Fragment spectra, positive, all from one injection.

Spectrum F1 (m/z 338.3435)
strong (>30%): 83.087 [C6H11+] 95.087 97.102 [C7H13+] 100.076 [C5H10NO+] 107.086 [C8H11+] 111.082 [C7H11O+] 111.118 [C8H15+] 114.092 [C6H12NO+] 121.102 [C9H13+] 125.097 [C8H13O+] 128.107 [C7H14NO+] 135.117 [C10H15+] 149.133 [C11H17+ (loss of C11H27NO)] 338.344 [C22H44NO+ precursor]
A weak lead: FA 22:1 amide, C22H43NO, [M+H]+. RT = 9.7 min

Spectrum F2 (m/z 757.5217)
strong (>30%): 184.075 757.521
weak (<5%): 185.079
Best ion formula, uncertain: C41H75NO9P+. Class: Glycerophospholipids. The selected precursor is its M+1 isotope peak. RT = 9.8 min

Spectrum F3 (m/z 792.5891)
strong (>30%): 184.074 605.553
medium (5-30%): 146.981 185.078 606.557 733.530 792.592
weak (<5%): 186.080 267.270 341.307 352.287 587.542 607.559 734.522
No formula scored well. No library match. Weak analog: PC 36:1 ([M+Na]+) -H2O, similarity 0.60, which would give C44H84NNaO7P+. RT = 9.8 min

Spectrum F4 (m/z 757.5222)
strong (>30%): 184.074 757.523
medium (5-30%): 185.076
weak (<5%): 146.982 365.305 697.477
Best ion formula, uncertain: C41H75NO9P+. Class: Glycerophospholipids. The selected precursor is its M+1 isotope peak. RT = 9.8 min

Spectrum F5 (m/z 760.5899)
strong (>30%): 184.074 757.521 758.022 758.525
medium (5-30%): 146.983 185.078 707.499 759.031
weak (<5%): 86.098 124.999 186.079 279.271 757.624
Lipid PC 34:1 (C42H82NO8P, [M+H]+); chains and positions are not fixed. Much of the strong signal is not assigned to this ion. RT = 9.8 min

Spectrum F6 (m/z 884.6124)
strong (>30%): 884.611 [C46H87NNaO13+ precursor]
medium (5-30%): 759.539 766.572 [C40H80NO12+ (loss of C6H7NaO)]
Probably Hex2Cer 34:1;O2, C46H87NO13, as [M+Na]+. This scan alone may not settle the call. RT = 10.1 min

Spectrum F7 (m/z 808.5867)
strong (>30%): 184.074 808.589 [C44H84NNaO8P+ precursor]
medium (5-30%): 125.001 [C2H6O4P+] 146.982 [C2H5NaO4P+] 185.075 208.000 603.536 625.520 626.525 749.510 [C41H75NaO8P+ (loss of C3H9N)] 750.521 [C41H76NaO8P+•]
weak (<5%): 86.097 [C5H12N+] 604.550 606.551
Best ion formula, uncertain: C44H84NNaO8P+. Another ion of the same compound would help confirm this. RT = 10.1 min

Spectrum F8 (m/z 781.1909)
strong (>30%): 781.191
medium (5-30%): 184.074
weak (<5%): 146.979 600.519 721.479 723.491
Likely siloxane background ion. This scan alone may not settle the call. RT = 10.5 min

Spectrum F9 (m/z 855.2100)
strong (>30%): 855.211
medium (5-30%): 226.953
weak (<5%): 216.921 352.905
Likely siloxane background ion. This scan alone may not settle the call. RT = 10.9 min

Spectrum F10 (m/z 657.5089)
strong (>30%): 657.511 [C39H70NaO6+ precursor]
medium (5-30%): 319.223 [C18H32NaO3+] 321.239 [C18H34NaO3+] 375.251 [C21H36NaO4+] 655.488
Best ion formula, uncertain: C39H70NaO6+. RT = 11.0 min

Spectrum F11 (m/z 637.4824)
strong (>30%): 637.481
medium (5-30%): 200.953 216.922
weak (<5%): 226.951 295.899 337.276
Best ion formula, uncertain: C39H66NaO5+. This scan alone may not settle the call. RT = 11.2 min

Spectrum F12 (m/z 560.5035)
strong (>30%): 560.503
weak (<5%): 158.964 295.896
Best ion formula, uncertain: C36H66NO3+. This scan alone may not settle the call. RT = 11.3 min

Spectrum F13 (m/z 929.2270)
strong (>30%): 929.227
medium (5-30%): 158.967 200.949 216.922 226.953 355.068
Likely siloxane background ion. This scan alone may not settle the call. RT = 11.4 min

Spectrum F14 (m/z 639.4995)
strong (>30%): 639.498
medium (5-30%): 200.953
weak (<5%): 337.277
Best ion formula, uncertain: C41H67O5+. This scan alone may not settle the call. RT = 11.5 min

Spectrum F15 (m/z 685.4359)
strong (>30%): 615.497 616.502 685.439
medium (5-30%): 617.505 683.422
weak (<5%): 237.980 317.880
The ion is C42H63NaO4P+. Another ion of the same compound would help confirm this. Much of the strong signal is not assigned to this ion. RT = 11.9 min

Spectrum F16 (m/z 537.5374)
strong (>30%): 282.280 [C18H36NO+]
medium (5-30%): 281.296 [C18H37N2+] 283.284 299.306 [C18H39N2O+]
weak (<5%): 300.311 537.537 [C34H69N2O2+ precursor]
[M+H]+ of C34H68N2O2; a weak lead is N-[2-(hexadecanoylamino)ethyl]hexadecanamide, CCCCCCCCCCCCCCCC(=O)NCCNC(=O)CCCCCCCCCCCCCCC or something close to it. Class: Fatty Acyls. RT = 12.0 min.
Ranked candidates for C34H68N2O2 [M+H]+: N-[2-(hexadecanoylamino)ethyl]hexadecanamide, CCCCCCCCCCCCCCCC(=O)NCCNC(=O)CCCCCCCCCCCCCCC (68%); not listed (32%)

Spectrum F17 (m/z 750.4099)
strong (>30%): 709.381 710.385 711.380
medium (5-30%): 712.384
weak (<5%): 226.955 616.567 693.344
Formula candidates: C39H60NO13+ 0.08. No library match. RT = 13.0 min

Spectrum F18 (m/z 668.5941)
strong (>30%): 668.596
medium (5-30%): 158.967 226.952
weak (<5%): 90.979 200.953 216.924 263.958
The ion is C42H79NNaO3+. Another ion of the same compound would help confirm this. RT = 13.0 min

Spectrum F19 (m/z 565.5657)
strong (>30%): 282.280 [C18H36NO+] 310.311 [C20H40NO+] 311.316
medium (5-30%): 158.966 226.953 281.295 [C18H37N2+] 283.284 284.294 [C18H38NO+] 299.306 [C18H39N2O+] 300.310 309.325 327.338 [C20H43N2O+] 328.340 565.566 [C36H73N2O2+ precursor]
[M+H]+ of C36H72N2O2; a weak lead is N-[2-(hexadecanoylamino)ethyl]octadecanamide, CCCCCCCCCCCCCCCCCC(=O)NCCNC(=O)CCCCCCCCCCCCCCC or something close to it. Class: Fatty Acyls. RT = 13.1 min.
Ranked candidates for C36H72N2O2 [M+H]+: N-[2-(hexadecanoylamino)ethyl]octadecanamide, CCCCCCCCCCCCCCCCCC(=O)NCCNC(=O)CCCCCCCCCCCCCCC (55%); not listed (45%)

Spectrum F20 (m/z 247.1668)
strong (>30%): 124.087 [C6H10N3+ (loss of C6H9N3)] 148.086
medium (5-30%): 83.061 [C4H7N2+ (loss of C8H12N4)] 107.061 [C6H7N2+ (loss of C6H12N4)] 125.092 165.113 [C8H13N4+ (loss of C4H6N2)]
weak (<5%): 189.112
Best ion formula, uncertain: C12H19N6+. RT = 13.1 min

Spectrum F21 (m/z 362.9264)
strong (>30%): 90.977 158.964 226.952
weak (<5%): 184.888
Likely inorganic or metal-containing ion. RT = 13.2 min

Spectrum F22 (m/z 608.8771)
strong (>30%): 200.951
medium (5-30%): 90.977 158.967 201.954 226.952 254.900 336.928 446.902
Likely inorganic or metal-containing ion. RT = 13.2 min

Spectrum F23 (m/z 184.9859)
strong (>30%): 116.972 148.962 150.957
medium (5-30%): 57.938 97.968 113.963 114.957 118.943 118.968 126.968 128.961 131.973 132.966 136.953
Likely inorganic or metal-containing ion. RT = 13.3 min

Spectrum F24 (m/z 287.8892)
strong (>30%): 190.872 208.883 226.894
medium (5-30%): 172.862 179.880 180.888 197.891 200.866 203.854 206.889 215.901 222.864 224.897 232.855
Likely inorganic or metal-containing ion. RT = 13.3 min

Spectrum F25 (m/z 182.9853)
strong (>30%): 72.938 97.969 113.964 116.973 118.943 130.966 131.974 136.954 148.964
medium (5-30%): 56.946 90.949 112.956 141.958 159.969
Likely inorganic or metal-containing ion. RT = 13.3 min

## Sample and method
Source given for the study: food metagenome
Acquired on: maXis
Run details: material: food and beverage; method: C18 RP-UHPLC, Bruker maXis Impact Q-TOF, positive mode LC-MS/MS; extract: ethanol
Data set: Global Foodomics dataset 3500
Accession: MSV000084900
